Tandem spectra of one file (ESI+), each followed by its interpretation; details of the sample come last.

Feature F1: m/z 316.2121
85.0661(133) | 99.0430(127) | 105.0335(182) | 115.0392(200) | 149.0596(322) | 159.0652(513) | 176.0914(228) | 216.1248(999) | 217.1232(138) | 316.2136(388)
The ion is C16H30NO5+. Estimated probability 0.97. Eluted at 89 s.
Peak assignments: m/z 105.0335 C7H5O+; m/z 115.0392 C5H7O3+; m/z 149.0596 C9H9O2+; m/z 159.0652 C7H11O4+; m/z 176.0914 C7H14NO4+; m/z 217.1232 C14H17O2+; m/z 316.2136 C16H30NO5+ (precursor)

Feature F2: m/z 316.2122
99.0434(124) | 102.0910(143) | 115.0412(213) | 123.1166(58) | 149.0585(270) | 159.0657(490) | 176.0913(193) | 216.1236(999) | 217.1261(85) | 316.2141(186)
Tentatively COC(=O)CCC(=O)OCCN1C(C)(C)CC(O)CC1(C)C or a related isomer (C16H29NO5, [M+H]+). Estimated probability 0.52. Eluted at 93 s.
Chance of each structure for C16H29NO5 [M+H]+: COC(=O)CCC(=O)OCCN1C(C)(C)CC(O)CC1(C)C (41%); C=C(CC(=O)OC)OOCCN1C(C)(C)CC(O)CC1(C)C (7%); COC(=O)CCC(=O)OCCN1C(C)(C)CCC(O)C1(C)C (5%); something else (47%)
Peak assignments: m/z 99.0434 C5H7O2+; m/z 102.0910 C5H12NO+; m/z 115.0412 C8H5N+•; m/z 123.1166 C9H15+; m/z 159.0657 C7H11O4+; m/z 176.0913 C7H14NO4+; m/z 216.1236 C10H18NO4+; m/z 316.2141 C16H30NO5+ (precursor)

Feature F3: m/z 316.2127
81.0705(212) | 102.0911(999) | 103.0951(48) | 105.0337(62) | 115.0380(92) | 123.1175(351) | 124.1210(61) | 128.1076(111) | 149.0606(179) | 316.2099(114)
C16H30NO5+; most likely C16H29NO5 as [M+H]+. No structure assigned. Class: Fatty Acyls. Estimated probability 0.89. Eluted at 136 s.
Chance of each structure for C16H29NO5 [M+H]+: COC(=O)CCC(=O)OCCN1C(C)(C)CC(O)CC1(C)C (11%); CC1(C)CC(OC(=O)CCCC(=O)O)CC(C)(C)N1CCO (in silico) (3%); COC(=O)CCC(=O)OC1CC(C)(C)N(CCO)C(C)(C)C1 (in silico) (3%); something else (83%)
Peak assignments: m/z 81.0705 C6H9+; m/z 102.0911 C5H12NO+; m/z 105.0337 C7H5O+; m/z 123.1175 C9H15+; m/z 128.1076 C7H14NO+; m/z 149.0606 C9H9O2+; m/z 316.2099 C16H30NO5+ (precursor)

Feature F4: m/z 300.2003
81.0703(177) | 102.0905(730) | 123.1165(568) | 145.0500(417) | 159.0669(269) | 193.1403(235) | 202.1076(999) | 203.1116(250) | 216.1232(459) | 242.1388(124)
Probably not a sample metabolite as such: magnesium adduct ion, MgC12H31NO4Na+. Estimated probability 0.56. Eluted at 159 s.

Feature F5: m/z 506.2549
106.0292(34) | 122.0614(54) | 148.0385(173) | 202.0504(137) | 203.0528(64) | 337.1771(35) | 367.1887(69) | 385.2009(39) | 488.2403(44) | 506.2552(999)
Tentative composition C30H36NO6+. Estimated probability 0.66. Eluted at 219 s.
Chance of each structure for C30H35NO6 [M+H]+: Decaturin A, CC1=CCC2C(C)(CCC3(O)C24CCC(O)(OC4)C3(C)C)C12Cc1c(cc(-c3cccnc3)oc1=O)O2 (10%); something else (90%)
Peak assignments: m/z 106.0292 C6H4NO+; m/z 148.0385 C8H6NO2+; m/z 202.0504 C11H8NO3+; m/z 385.2009 C23H29O5+; m/z 506.2552 C30H36NO6+ (precursor)

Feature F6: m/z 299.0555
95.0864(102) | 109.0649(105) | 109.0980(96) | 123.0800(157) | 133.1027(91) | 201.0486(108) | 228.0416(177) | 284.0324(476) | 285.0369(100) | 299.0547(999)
The ion is C16H11O6+. Eluted at 241 s.

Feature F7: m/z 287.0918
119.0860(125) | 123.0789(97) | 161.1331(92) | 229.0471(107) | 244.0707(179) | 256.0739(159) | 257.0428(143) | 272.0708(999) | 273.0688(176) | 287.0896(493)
C16H15O5+; most likely C16H14O5 as [M+H]+. No structure assigned. Some main peaks are unassigned, so the spectrum may be mixed. Eluted at 241 s.

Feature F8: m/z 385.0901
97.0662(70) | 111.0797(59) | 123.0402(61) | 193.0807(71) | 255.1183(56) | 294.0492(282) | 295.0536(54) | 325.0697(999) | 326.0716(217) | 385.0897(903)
Tentative composition C18H18NaO8+. A better scan would help confirm this. Estimated probability 0.70. Eluted at 244 s.
Peak assignments: m/z 111.0797 C7H11O+; m/z 294.0492 C15H11NaO5+•; m/z 325.0697 C18H13O6+; m/z 385.0897 C18H18NaO8+ (precursor)

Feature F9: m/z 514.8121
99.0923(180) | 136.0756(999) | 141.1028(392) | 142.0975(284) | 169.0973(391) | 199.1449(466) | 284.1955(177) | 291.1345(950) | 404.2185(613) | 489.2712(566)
Fragments with one fitting formula: 169.0973 C8H13N2O2+, 142.0975 C6H12N3O+, 141.1028 C7H13N2O+, 136.0756 C8H10NO+, 99.0923 C5H11N2+. Commonly read as 136.0756 (tyrosine immonium), though other structures fit. No formula scored well. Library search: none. Eluted at 249 s.

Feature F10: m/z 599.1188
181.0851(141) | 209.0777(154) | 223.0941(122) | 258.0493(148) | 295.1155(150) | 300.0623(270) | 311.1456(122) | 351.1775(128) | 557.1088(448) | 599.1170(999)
Tentative composition C32H23O12+. A better scan would help confirm this. Eluted at 251 s.

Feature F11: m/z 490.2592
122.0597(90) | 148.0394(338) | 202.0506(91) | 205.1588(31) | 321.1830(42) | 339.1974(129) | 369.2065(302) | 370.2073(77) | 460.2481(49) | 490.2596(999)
C30H36NO5+; most likely C30H35NO5 as [M+H]+. No structure assigned. Estimated probability 0.76. Eluted at 253 s.
Chance of each structure for C30H35NO5 [M+H]+: decaturin C, CC1=CCC2C34CCC(O)(OC3)C(C)(C)C4CCC2(C)C12Cc1c(cc(-c3cccnc3)oc1=O)O2 (15%); CC1=CCC2C3(C)CCC(=O)C(C)(C)C3CCC2(C)C12Oc1cc(-c3cccnc3)oc(=O)c1C2O (in silico) (3%); something else (82%)
Peak assignments: m/z 122.0597 C7H8NO+; m/z 148.0394 C8H6NO2+; m/z 202.0506 C11H8NO3+; m/z 205.1588 C14H21O+; m/z 339.1974 C25H25N+•; m/z 369.2065 C23H29O4+; m/z 460.2481 C29H34NO4+; m/z 490.2596 C30H36NO5+ (precursor)

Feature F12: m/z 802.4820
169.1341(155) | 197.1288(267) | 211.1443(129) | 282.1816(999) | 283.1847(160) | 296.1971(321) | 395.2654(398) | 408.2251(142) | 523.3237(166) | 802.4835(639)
Tentative composition C39H64N9O9+. Estimated probability 0.50. Eluted at 302 s.
Peak assignments: m/z 169.1341 C9H17N2O+; m/z 197.1288 C10H17N2O2+; m/z 211.1443 C11H19N2O2+; m/z 282.1816 C14H24N3O3+; m/z 296.1971 C15H26N3O3+; m/z 523.3237 C25H43N6O6+; m/z 802.4835 C39H64N9O9+ (precursor)

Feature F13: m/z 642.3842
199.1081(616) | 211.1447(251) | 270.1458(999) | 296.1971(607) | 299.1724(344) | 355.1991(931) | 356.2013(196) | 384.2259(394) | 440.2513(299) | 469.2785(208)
Tentative composition C29H52N7O9+. This spectrum alone may not be enough to confirm it. Estimated probability 0.66. Eluted at 304 s.
Peak assignments: m/z 199.1081 C9H15N2O3+; m/z 211.1447 C11H19N2O2+; m/z 296.1971 C15H26N3O3+; m/z 299.1724 C13H23N4O4+; m/z 384.2259 C19H32N2O6+•; m/z 440.2513 C20H34N5O6+

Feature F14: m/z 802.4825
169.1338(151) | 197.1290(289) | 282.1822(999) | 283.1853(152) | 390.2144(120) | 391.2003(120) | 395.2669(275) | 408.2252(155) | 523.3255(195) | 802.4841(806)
Tentative composition C39H64N9O9+. Estimated probability 0.50. Eluted at 306 s.
Peak assignments: m/z 169.1338 C9H17N2O+; m/z 197.1290 C10H17N2O2+; m/z 282.1822 C14H24N3O3+; m/z 802.4841 C39H64N9O9+ (precursor)

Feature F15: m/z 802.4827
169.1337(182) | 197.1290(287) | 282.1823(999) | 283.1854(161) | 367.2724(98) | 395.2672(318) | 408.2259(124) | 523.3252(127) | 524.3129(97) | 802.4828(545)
Fragments with one fitting formula: 169.1337 C9H17N2O+. No formula scored well. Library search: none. Eluted at 307 s.

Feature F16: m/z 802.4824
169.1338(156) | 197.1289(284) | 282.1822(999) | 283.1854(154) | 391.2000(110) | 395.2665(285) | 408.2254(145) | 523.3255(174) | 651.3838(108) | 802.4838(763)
Tentative composition C39H64N9O9+. Estimated probability 0.50. Eluted at 311 s.
Peak assignments: m/z 169.1338 C9H17N2O+; m/z 197.1289 C10H17N2O2+; m/z 282.1822 C14H24N3O3+; m/z 391.2000 C20H23N8O+; m/z 651.3838 C30H51N8O8+; m/z 802.4838 C39H64N9O9+ (precursor)

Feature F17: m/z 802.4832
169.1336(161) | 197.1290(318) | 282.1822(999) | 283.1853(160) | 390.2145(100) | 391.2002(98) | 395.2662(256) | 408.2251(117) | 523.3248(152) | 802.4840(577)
Tentative composition C39H64N9O9+. Estimated probability 0.50. Eluted at 312 s.
Peak assignments: m/z 169.1336 C9H17N2O+; m/z 197.1290 C10H17N2O2+; m/z 282.1822 C14H24N3O3+; m/z 802.4840 C39H64N9O9+ (precursor)

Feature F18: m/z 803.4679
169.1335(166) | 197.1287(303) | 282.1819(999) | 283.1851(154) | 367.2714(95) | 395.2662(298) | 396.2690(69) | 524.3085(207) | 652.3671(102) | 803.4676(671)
C39H63N8O10+; most likely C39H62N8O10 as [M+H]+. No structure assigned. Estimated probability 0.76. Eluted at 316 s.
Peak assignments: m/z 169.1335 C9H17N2O+; m/z 197.1287 C10H17N2O2+; m/z 282.1819 C14H24N3O3+; m/z 367.2714 C19H35N4O3+; m/z 524.3085 C25H42N5O7+; m/z 652.3671 C30H50N7O9+; m/z 803.4676 C39H63N8O10+ (precursor)

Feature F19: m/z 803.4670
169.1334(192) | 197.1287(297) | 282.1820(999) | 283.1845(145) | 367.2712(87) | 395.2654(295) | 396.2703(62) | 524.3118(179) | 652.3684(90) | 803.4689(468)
C39H63N8O10+; most likely C39H62N8O10 as [M+H]+. No structure assigned. Estimated probability 0.76. Eluted at 318 s.
Peak assignments: m/z 169.1334 C9H17N2O+; m/z 197.1287 C10H17N2O2+; m/z 282.1820 C14H24N3O3+; m/z 367.2712 C19H35N4O3+; m/z 524.3118 C30H42N3O5+; m/z 803.4689 C39H63N8O10+ (precursor)

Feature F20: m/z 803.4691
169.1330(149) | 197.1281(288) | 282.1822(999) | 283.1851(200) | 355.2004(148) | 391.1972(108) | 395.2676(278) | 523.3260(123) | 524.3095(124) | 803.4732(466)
C39H63N8O10+; most likely C39H62N8O10 as [M+H]+. No structure assigned. Estimated probability 0.75. Eluted at 322 s.
Peak assignments: m/z 169.1330 C9H17N2O+; m/z 197.1281 C10H17N2O2+; m/z 282.1822 C14H24N3O3+; m/z 395.2676 C21H31N8+; m/z 803.4732 C39H63N8O10+ (precursor)

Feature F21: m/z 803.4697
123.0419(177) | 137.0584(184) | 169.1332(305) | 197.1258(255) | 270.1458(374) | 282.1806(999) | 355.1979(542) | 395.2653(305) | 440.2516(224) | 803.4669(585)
Tentative composition C39H63N8O10+. A better scan would help confirm this. Estimated probability 0.77. Eluted at 328 s.
Peak assignments: m/z 137.0584 C6H7N3O+•; m/z 169.1332 C9H17N2O+; m/z 282.1806 C14H24N3O3+; m/z 803.4669 C39H63N8O10+ (precursor)

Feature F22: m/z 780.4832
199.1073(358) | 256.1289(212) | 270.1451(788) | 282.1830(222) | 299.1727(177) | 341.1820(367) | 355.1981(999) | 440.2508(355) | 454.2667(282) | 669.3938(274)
No formula scored well. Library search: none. Eluted at 375 s.

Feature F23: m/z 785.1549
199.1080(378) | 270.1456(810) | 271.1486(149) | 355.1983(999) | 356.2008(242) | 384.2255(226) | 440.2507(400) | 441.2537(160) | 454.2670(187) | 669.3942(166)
No formula scored well. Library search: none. Eluted at 386 s.

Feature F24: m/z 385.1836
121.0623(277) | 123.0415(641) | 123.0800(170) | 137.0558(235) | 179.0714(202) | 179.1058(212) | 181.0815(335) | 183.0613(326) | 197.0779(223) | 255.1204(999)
No formula scored well. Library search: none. Eluted at 403 s.

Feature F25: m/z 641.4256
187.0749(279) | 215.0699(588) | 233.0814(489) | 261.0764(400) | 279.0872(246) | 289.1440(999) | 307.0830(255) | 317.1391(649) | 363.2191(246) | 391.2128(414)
Tentative composition C35H61O10+. This ion alone may not settle the call. Estimated probability 0.68. Eluted at 406 s.
Peak assignments: m/z 187.0749 C12H11O2+; m/z 215.0699 C13H11O3+; m/z 233.0814 C13H13O4+; m/z 261.0764 C14H13O5+; m/z 279.0872 C14H15O6+; m/z 289.1440 C17H21O4+; m/z 317.1391 C18H21O5+

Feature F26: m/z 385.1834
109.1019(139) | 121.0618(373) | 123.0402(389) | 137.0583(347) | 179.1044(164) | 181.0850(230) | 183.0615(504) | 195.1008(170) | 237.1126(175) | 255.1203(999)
No formula scored well. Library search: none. Eluted at 407 s.

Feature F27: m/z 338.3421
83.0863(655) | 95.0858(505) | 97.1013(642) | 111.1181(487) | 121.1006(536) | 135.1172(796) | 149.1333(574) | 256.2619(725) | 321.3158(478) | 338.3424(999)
C22H44NO+; most likely C22H43NO as [M+H]+. No structure assigned. Class: Fatty Acyls. Estimated probability 0.94. Eluted at 408 s.
Peak assignments: m/z 83.0863 C6H11+; m/z 95.0858 C7H11+; m/z 97.1013 C7H13+; m/z 121.1006 C9H13+; m/z 135.1172 C10H15+; m/z 149.1333 C11H17+; m/z 321.3158 C22H41O+; m/z 338.3424 C22H44NO+ (precursor)

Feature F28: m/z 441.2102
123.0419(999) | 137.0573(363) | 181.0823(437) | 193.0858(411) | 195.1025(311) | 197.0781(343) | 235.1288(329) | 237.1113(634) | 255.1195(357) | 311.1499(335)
C20H34NaO9+; most likely C20H34O9 as [M+Na]+. No structure assigned. A better scan would help confirm this. Estimated probability 0.81. Eluted at 412 s.
Peak assignments: m/z 123.0419 C5H8NaO2+; m/z 137.0573 C6H10NaO2+; m/z 193.0858 C11H13O3+; m/z 195.1025 C11H15O3+; m/z 197.0781 C8H14NaO4+; m/z 237.1113 C13H17O4+; m/z 255.1195 C11H20NaO5+; m/z 311.1499 C16H23O6+

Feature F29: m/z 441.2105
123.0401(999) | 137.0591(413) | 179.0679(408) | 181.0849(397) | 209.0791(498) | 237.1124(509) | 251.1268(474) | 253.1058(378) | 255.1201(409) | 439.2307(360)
C20H34NaO9+; most likely C20H34O9 as [M+Na]+. No structure assigned. A better scan would help confirm this. Estimated probability 0.80. Eluted at 414 s.
Peak assignments: m/z 137.0591 C8H9O2+; m/z 179.0679 C8H12NaO3+; m/z 209.0791 C9H14NaO4+; m/z 237.1124 C13H17O4+; m/z 255.1201 C11H20NaO5+

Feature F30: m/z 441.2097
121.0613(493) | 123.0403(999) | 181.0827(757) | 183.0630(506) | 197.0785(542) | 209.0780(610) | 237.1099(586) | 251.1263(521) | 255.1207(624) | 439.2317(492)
C20H34NaO9+; most likely C20H34O9 as [M+Na]+. No structure assigned. A better scan would help confirm this. Estimated probability 0.80. Eluted at 416 s.
Peak assignments: m/z 181.0827 C8H14NaO3+; m/z 183.0630 C7H12NaO4+; m/z 197.0785 C8H14NaO4+; m/z 209.0780 C9H14NaO4+; m/z 237.1099 C11H18NaO4+; m/z 251.1263 C12H20NaO4+; m/z 255.1207 C11H20NaO5+

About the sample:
Organism or sample type: Trichoderma polysporum
Acquired on: impact HD
Preparation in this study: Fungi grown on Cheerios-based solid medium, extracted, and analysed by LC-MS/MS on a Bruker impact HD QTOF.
Medium: Cheerios-based medium
Material: fungal culture extract
Study: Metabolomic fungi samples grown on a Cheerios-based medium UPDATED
